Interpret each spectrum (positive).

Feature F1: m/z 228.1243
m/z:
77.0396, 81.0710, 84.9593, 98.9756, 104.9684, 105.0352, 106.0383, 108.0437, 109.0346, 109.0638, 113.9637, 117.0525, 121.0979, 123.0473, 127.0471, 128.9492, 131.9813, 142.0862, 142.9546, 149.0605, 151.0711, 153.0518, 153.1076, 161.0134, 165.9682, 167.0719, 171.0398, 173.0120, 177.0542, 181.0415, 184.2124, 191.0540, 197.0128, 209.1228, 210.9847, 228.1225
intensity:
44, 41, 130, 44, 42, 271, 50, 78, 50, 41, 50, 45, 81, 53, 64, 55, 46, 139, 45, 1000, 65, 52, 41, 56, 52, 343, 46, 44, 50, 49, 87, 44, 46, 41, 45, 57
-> Ion formula C11H18NO4+; adduct and structure open. A better scan would help confirm this. Confidence 0.94. Retention time: 0.9 min.
Fragment ions: 77.0396 C6H5+ | 108.0437 C6H6NO+ | 142.0862 C7H12NO2+ | 149.0605 C9H9O2+ | 228.1225 precursor

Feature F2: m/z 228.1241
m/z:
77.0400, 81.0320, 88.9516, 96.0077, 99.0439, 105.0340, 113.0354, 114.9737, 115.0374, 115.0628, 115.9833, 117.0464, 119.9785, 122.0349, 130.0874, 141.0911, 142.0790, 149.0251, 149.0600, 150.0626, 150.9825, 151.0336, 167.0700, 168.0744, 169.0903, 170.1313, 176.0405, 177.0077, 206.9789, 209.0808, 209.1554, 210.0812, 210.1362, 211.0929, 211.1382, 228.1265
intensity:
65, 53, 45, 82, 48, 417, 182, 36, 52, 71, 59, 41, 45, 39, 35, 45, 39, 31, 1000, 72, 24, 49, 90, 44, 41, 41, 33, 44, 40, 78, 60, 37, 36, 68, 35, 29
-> Best ion formula, uncertain: C11H18NO4+. Confidence 0.77. Retention time: 0.8 min.
Fragment ions: 96.0077 C4H2NO2+ | 99.0439 C5H7O2+ | 105.0340 C7H5O+ | 141.0911 C8H13O2+ | 149.0600 C9H9O2+ | 167.0700 C9H11O3+
Ranked candidates for C11H14O4 [M+NH4]+: 2-(2-Hydroxyethoxy)ethyl benzoate, O=C(OCCOCCO)c1ccccc1 (16%) | something else (84%)

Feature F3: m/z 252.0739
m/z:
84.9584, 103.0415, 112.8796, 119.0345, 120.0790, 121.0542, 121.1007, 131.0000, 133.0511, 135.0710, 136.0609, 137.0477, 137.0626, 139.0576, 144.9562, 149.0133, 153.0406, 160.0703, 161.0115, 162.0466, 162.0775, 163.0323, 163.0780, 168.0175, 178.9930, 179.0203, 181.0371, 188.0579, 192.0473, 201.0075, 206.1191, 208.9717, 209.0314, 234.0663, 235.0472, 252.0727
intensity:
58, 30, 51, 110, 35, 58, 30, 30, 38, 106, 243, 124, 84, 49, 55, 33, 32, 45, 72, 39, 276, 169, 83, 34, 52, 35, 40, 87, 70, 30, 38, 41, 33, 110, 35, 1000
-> Ion C9H10N5O4+, likely [M+H]+ of C9H9N5O4; structure open. Retention time: 0.8 min.

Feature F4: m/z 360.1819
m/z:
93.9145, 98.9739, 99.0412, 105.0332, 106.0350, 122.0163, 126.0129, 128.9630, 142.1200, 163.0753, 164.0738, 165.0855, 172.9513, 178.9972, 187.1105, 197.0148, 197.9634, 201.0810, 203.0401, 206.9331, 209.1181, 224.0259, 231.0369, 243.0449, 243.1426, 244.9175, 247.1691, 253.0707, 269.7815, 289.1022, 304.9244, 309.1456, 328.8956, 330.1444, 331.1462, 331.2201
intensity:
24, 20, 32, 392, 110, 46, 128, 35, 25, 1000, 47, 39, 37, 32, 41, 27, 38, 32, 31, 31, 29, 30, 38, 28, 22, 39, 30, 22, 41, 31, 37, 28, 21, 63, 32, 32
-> Best ion formula, uncertain: C20H26NO5+. Confidence 0.90. Retention time: 0.8 min.
Fragment ions: 105.0332 C7H5O+ | 163.0753 C10H11O2+

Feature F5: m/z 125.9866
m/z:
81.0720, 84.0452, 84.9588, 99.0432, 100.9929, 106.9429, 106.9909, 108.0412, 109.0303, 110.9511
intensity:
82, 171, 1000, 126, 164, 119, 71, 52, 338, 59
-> Reads as inorganic or metal-containing ion. Confidence 0.80. Retention time: 0.8 min.

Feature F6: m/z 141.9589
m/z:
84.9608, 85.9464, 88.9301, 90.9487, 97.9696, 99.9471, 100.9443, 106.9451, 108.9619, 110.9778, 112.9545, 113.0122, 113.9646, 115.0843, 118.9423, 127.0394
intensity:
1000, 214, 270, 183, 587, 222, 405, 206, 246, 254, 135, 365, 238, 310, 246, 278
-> Reads as inorganic or metal-containing ion. Confidence 0.65. Retention time: 0.9 min.

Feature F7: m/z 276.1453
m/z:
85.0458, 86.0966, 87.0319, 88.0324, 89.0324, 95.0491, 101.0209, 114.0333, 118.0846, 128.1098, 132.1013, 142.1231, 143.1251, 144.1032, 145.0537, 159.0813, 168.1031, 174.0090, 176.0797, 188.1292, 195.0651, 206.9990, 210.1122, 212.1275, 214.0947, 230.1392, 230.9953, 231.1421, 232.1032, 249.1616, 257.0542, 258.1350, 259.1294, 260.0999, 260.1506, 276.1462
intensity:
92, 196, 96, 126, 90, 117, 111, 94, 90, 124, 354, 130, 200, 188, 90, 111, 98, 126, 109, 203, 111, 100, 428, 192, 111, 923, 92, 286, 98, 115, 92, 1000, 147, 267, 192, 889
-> Best ion formula, uncertain: C12H22NO6+. Class: Carboxylic acids and derivatives. Confidence 0.89. Retention time: 0.9 min.
Fragment ions: 86.0966 C5H12N+ | 95.0491 C6H7O+ | 132.1013 C6H14NO2+ | 142.1231 C8H16NO+ | 159.0813 C11H11O+ | 168.1031 C9H14NO2+ | 188.1292 C9H18NO3+ | 195.0651 C10H11O4+ | 210.1122 C11H16NO3+ | 212.1275 C11H18NO3+ | 230.1392 C11H20NO4+ | 258.1350 C12H20NO5+ | 276.1462 precursor

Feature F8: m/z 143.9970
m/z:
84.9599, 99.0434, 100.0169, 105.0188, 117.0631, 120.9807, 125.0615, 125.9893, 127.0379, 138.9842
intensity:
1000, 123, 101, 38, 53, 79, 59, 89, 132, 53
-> Reads as inorganic or metal-containing ion. A better scan would help confirm this. Confidence 0.75. Retention time: 0.8 min.

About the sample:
Species: Homo sapiens
MS platform: maXis
Study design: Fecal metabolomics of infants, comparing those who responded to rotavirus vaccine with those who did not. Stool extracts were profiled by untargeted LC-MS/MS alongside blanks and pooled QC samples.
Extract: 90% ethanol
Material: stool
Cesarean delivery: No
Clinical group: rotavirus vaccine responder
Treatment: antibiotic use: <1 month
Project: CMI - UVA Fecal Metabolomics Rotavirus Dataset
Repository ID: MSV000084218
